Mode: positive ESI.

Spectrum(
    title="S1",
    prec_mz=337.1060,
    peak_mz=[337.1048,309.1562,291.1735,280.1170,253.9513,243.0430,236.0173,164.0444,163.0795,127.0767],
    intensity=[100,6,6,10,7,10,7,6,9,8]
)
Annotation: Tentative composition C20H17O5+. A better scan would help confirm this. It comes off at 248 s.

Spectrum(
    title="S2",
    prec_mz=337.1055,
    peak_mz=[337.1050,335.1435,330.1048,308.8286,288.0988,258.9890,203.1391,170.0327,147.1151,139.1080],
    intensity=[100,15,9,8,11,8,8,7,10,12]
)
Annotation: Tentative composition C20H17O5+. A better scan would help confirm this. It comes off at 252 s.

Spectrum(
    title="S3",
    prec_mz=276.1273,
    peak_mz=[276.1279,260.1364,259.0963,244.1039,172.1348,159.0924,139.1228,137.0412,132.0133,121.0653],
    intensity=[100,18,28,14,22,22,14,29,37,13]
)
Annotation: Tentative composition C12H22NO4S+. A better scan would help confirm this. It comes off at 255 s.

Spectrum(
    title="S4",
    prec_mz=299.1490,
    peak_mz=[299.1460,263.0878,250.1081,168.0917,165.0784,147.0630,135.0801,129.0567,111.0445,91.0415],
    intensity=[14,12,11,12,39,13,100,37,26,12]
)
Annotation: C15H23O6+; most likely C15H22O6 as [M+H]+. No structure assigned. A better scan would help confirm this. Confidence 0.91. It comes off at 260 s.
Peaks: 299.1460 C15H23O6+ (precursor); 135.0801 C9H11O+ (C6H12O5 lost); 111.0445 C6H7O2+ (C9H16O4 lost)
Ranked candidates for C15H22O6 [M+H]+: Cc1ccc(C2OCC(O)C(C(O)C(O)CO)O2)cc1C (0.16); Cc1ccc(C2OC(CO)C(O)C(C(O)CO)O2)cc1C (0.08); Cc1ccc(C2OCC(O)C(C(O)C(O)CO)O2)c(C)c1 (0.05); other (0.71)

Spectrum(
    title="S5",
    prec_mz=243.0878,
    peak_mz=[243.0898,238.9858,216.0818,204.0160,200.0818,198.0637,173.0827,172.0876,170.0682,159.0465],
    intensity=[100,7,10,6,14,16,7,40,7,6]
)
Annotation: Neutral losses: HNCO to 200.0818. It comes off at 265 s.

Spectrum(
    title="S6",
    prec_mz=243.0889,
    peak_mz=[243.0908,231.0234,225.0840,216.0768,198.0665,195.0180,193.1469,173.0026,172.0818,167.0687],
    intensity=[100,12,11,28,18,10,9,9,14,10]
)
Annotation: Neutral losses: HCN to 216.0768, CH3NO to 198.0665. It comes off at 267 s.

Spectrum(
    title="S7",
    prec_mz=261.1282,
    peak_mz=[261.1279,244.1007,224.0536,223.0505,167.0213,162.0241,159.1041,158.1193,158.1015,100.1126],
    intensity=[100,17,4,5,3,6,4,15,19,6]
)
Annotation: Tentative composition C11H21N2O3S+. A better scan would help confirm this. It comes off at 269 s.

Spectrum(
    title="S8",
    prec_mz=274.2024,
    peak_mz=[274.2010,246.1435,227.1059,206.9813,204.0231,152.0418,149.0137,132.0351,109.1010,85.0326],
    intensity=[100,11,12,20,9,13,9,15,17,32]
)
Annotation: Composition C14H28NO4+; not identified further. A better scan would help confirm this. It comes off at 270 s.

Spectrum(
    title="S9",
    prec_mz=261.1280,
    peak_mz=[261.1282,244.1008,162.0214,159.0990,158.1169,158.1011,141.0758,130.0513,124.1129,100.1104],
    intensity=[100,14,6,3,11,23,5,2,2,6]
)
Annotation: Tentative composition C11H21N2O3S+. A better scan would help confirm this. It comes off at 271 s.

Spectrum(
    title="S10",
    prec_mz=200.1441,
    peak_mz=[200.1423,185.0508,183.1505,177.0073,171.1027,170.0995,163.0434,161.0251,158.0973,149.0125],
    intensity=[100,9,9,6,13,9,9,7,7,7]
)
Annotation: Tentative composition C14H18N+. It comes off at 272 s.

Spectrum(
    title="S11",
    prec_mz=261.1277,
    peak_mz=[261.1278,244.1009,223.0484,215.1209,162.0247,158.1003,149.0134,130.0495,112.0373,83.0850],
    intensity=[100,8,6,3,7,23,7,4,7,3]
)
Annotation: Tentative composition C11H21N2O3S+. Confidence 0.55. It comes off at 273 s.
Peaks: 261.1278 C11H21N2O3S+ (precursor); 244.1009 C11H18NO3S+ (NH3 lost); 215.1209 C10H19N2OS+ (CH2O2 lost); 158.1003 C8H16NS+ (C3H5NO3 lost); 130.0495 C5H8NO3+ (C6H13NS lost); 83.0850 C6H11+ (C5H10N2O3S lost)
Ranked candidates for C11H20N2O3S [M+H]+: 2-[(2-pentyl-1,3-thiazolidine-4-carbonyl)amino]acetic acid, CCCCCC1NC(C(=O)NCC(=O)O)CS1 (0.19); other (0.81)

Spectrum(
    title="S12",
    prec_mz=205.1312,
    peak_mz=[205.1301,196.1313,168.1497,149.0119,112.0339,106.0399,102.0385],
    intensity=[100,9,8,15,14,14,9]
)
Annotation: Tentative composition C10H18N2NaO+. A better scan would help confirm this. It comes off at 273 s.

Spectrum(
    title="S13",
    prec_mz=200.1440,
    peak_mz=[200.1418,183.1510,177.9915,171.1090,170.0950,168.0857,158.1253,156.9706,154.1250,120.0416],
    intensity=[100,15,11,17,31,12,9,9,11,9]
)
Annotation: Tentative composition C14H18N+. It comes off at 273 s.

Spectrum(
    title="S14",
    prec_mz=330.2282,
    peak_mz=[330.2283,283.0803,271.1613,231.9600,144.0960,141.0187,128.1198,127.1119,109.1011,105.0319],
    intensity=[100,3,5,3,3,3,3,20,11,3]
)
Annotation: Tentative composition C17H32NO5+. It comes off at 286 s.

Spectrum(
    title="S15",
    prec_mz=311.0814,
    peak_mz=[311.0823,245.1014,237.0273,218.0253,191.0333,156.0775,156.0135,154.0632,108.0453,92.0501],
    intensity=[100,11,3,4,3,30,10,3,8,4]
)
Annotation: Tentatively Sulfadimethoxine, COc1cc(NS(=O)(=O)c2ccc(N)cc2)nc(OC)n1 (C12H14N4O4S, [M+H]+). Class: Benzene and substituted derivatives. Confidence 0.64. It comes off at 288 s.
Peaks: 311.0823 C12H15N4O4S+ (precursor); 218.0253 C9H6N4OS+•; 191.0333 C10H7O4+ (C2H8N4S lost); 156.0775 C6H10N3O2+ (C6H5NO2S lost); 108.0453 C6H6NO+; 92.0501 C6H6N+
Ranked candidates for C12H14N4O4S [M+H]+: Sulfadimethoxine, COc1cc(NS(=O)(=O)c2ccc(N)cc2)nc(OC)n1 (0.64); sulphamoprine, COc1cc(OC)nc(NS(=O)(=O)c2ccc(N)cc2)n1 (0.25); Sulfadoxine, COc1ncnc(NS(=O)(=O)c2ccc(N)cc2)c1OC (0.05); other (0.06)

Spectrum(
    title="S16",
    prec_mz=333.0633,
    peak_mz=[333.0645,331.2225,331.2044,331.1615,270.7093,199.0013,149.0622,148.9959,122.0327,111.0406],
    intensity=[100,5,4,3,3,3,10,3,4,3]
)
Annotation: Composition C12H14N4NaO4S+; not identified further. Another ion of the same compound would help confirm this. It comes off at 292 s.

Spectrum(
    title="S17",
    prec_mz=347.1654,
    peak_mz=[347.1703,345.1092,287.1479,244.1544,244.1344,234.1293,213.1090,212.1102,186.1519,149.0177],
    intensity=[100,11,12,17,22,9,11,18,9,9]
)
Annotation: No confident match or formula. It comes off at 301 s.

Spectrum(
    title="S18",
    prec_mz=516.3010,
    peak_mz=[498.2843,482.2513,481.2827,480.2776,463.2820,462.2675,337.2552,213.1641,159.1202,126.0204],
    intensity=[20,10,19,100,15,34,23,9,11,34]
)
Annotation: Tentatively taurohyocholic acid, CC(CCC(=O)NCCS(=O)(=O)O)C1CCC2C3C(O)C(O)C4CC(O)CCC4(C)C3CCC12C or a related isomer (C26H45NO7S, [M+H]+). Class: Steroids and steroid derivatives. Confidence 0.56. It comes off at 303 s.
Peaks: 480.2776 C26H42NO5S+ (2 H2O lost); 462.2675 C26H40NO4S+ (3 H2O lost); 337.2552 C21H37OS+ (C5H9NO6 lost); 213.1641 C16H21+; 159.1202 C9H19S+
Ranked candidates for C26H45NO7S [M+H]+: taurohyocholic acid, CC(CCC(=O)NCCS(=O)(=O)O)C1CCC2C3C(O)C(O)C4CC(O)CCC4(C)C3CCC12C (0.09); CC(CCC(=O)NCCS(=O)(=O)O)C1CCC2C3(O)CCC4CC(O)CCC4(C)C3CC(O)C12C (0.05); other (0.86)

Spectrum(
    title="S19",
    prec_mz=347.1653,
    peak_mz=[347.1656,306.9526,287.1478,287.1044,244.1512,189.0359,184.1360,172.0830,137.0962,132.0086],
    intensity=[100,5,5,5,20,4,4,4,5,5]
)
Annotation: No annotation. It comes off at 305 s.

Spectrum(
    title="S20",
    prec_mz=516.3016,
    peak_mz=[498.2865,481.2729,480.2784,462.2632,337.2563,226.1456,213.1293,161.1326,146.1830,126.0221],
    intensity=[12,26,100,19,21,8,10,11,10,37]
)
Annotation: Tentatively taurohyocholic acid, CC(CCC(=O)NCCS(=O)(=O)O)C1CCC2C3C(O)C(O)C4CC(O)CCC4(C)C3CCC12C or a related isomer (C26H45NO7S, [M+H]+). Class: Steroids and steroid derivatives. Confidence 0.56. It comes off at 305 s.
Peaks: 498.2865 C26H44NO6S+ (H2O lost); 480.2784 C26H42NO5S+ (2 H2O lost); 213.1293 C12H21OS+; 161.1326 C12H17+; 126.0221 C2H8NO3S+
Ranked candidates for C26H45NO7S [M+H]+: taurohyocholic acid, CC(CCC(=O)NCCS(=O)(=O)O)C1CCC2C3C(O)C(O)C4CC(O)CCC4(C)C3CCC12C (0.09); CC(CCC(=O)NCCS(=O)(=O)O)C1CCC2C3(O)CCC4CC(O)CCC4(C)C3CC(O)C12C (0.04); other (0.87)

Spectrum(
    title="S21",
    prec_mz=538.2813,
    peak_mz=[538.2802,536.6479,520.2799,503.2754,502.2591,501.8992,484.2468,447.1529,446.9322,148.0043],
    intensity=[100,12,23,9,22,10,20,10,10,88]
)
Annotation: Tentatively Taurocholic acid, CC(CCC(=O)NCCS(=O)(=O)O)C1CCC2C3C(O)CC4CC(O)CCC4(C)C3CC(O)C12C or a related isomer (C26H45NO7S, [M+Na]+). Class: Steroids and steroid derivatives. Confidence 0.58. It comes off at 308 s.
Peaks: 538.2802 C26H45NNaO7S+ (precursor); 148.0043 C2H7NNaO3S+

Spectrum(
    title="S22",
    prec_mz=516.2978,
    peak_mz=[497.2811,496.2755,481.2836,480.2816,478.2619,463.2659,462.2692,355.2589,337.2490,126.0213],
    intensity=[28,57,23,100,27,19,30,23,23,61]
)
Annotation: Composition C26H46NO7S+; not identified further. It comes off at 313 s.

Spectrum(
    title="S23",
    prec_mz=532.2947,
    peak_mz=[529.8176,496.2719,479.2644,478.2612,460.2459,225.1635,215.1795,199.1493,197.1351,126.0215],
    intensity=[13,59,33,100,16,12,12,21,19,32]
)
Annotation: Tentative composition C26H46NO8S+. Class: Steroids and steroid derivatives. Confidence 0.89. It comes off at 313 s.
Peaks: 496.2719 C26H42NO6S+ (2 H2O lost); 478.2612 C26H40NO5S+ (3 H2O lost); 460.2459 C23H40O7S+•; 225.1635 C17H21+; 215.1795 C16H23+; 199.1493 C15H19+; 197.1351 C12H21S+; 126.0215 C2H8NO3S+
Ranked candidates for C26H45NO8S [M+H]+: CC(CCC(=O)NCCS(=O)(=O)O)C1CCC2(O)C3C(O)CC4CC(O)CC(O)C4(C)C3CCC12C (0.15); CC(CCC(=O)NCCS(=O)(=O)O)C1CCC2C3C(O)CC4C(O)C(O)CCC4(C)C3CC(O)C12C (0.07); CCC12CCC(O)CC1C(O)C(O)C1C3CCC(C(C)CCC(=O)NCCS(=O)(=O)O)C3C(O)CC12 (0.05); CC(CC(O)C(=O)NCCS(=O)(=O)O)C1CC(O)C2C3C(O)CC4CC(O)CCC4(C)C3CCC12C (0.04); other (0.69)

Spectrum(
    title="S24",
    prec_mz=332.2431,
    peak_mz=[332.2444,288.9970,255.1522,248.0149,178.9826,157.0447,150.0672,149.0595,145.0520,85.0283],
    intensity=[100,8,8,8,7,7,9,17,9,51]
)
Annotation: Tentative composition C17H34NO5+. Confidence 0.54. It comes off at 314 s.
Peaks: 332.2444 C17H34NO5+ (precursor); 150.0672 C9H10O2+•; 149.0595 C9H9O2+ (C8H25NO3 lost); 85.0283 C4H5O2+

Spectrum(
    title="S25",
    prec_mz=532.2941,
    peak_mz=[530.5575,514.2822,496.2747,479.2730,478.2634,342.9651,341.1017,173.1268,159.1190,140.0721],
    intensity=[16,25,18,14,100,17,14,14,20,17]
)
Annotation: Composition C26H46NO8S+; not identified further. It comes off at 315 s.

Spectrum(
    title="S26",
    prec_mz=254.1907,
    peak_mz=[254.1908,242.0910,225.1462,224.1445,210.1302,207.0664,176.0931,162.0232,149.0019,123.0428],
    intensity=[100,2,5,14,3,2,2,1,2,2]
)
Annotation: Tentative composition C18H24N+. It comes off at 319 s.

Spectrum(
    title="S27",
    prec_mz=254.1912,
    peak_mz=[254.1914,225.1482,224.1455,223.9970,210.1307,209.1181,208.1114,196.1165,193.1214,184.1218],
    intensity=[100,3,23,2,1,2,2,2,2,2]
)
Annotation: Tentative composition C18H24N+. A better scan would help confirm this. It comes off at 321 s.

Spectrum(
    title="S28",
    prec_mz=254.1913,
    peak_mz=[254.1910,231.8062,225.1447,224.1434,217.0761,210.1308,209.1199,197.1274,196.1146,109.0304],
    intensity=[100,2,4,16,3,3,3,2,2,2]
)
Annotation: Tentative composition C18H24N+. It comes off at 322 s.

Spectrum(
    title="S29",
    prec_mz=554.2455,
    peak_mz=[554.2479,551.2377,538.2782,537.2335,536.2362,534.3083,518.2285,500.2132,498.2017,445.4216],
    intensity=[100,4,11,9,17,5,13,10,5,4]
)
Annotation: Neutral losses: H2O to 536.2362, 3 H2O to 500.2132. It comes off at 336 s.

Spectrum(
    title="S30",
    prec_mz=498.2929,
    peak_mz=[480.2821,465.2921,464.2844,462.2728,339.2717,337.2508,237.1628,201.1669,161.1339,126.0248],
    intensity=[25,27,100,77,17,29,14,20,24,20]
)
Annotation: Tentative composition C26H44NO6S+. A better scan would help confirm this. It comes off at 337 s.

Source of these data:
Source: Mus musculus
Acquired on: maXis
Treatment: poly I:C, no Streptococcus
Material: fetal liver
Project: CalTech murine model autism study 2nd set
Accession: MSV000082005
